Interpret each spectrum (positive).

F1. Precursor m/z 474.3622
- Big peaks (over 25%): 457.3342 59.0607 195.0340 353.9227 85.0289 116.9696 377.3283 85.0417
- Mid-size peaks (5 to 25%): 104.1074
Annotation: Fragments with one fitting formula: 104.1074 C5H14NO+, 85.0289 C4H5O2+, 59.0607 C2H7N2+. Retention time: 1.6 min.

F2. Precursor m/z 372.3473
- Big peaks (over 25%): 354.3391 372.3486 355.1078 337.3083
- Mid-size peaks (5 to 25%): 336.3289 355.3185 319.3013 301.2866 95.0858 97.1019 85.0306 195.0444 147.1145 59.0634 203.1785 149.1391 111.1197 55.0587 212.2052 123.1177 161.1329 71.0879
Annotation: Precursor loses H2O to 354.3391, 2 H2O to 336.3289. Ion C22H46NO3+, likely [M+H]+ of C22H45NO3; structure open. Retention time: 1.4 min.

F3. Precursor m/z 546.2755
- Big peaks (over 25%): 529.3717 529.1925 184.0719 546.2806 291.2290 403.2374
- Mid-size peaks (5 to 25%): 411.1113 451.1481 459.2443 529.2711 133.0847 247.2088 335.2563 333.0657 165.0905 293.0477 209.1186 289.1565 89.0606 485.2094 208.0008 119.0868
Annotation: Tentative composition C24H46NNaO9P+. This ion alone may not settle the call. Retention time: 1.4 min.

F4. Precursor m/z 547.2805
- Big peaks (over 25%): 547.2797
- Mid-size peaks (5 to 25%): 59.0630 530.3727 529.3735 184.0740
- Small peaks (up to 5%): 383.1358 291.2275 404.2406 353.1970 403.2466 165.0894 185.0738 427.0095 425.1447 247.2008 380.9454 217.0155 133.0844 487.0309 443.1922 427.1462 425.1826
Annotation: Unassigned. Retention time: 1.5 min.

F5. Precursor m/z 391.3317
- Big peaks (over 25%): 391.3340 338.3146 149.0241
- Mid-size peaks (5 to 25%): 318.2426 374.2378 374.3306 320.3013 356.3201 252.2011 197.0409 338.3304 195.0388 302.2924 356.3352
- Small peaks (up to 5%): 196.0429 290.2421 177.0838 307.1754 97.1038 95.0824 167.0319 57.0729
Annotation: Unassigned. Retention time: 1.3 min.

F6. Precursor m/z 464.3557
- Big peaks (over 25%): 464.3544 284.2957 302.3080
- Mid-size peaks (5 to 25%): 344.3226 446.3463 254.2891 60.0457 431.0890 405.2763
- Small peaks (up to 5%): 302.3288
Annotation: Precursor loses H2O to 446.3463, C6H10O5 to 302.3080, C6H12O6 to 284.2957. Likely the lipid HexSPB 18:0;O2 (C24H49NO7, [M+H]+). Retention time: 1.4 min.

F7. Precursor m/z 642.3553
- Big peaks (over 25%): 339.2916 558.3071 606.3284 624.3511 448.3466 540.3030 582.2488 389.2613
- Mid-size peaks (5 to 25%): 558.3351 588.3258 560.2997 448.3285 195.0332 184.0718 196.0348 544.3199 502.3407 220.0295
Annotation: Precursor loses H2O to 624.3511, 3 H2O to 588.3258. Retention time: 1.6 min.

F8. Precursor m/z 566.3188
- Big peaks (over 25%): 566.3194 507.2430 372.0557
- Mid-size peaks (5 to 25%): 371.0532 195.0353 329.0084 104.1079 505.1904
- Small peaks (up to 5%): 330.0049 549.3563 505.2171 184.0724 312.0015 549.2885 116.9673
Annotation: Ion formula C28H50NNaO7P+; adduct and structure open. This ion alone may not settle the call. Retention time: 1.3 min.

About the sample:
Sample origin: Mus musculus
Run details: health: diabetic; material: Sciatic Nerve; genotype: db/db diabetic; method: positive ion mode
Data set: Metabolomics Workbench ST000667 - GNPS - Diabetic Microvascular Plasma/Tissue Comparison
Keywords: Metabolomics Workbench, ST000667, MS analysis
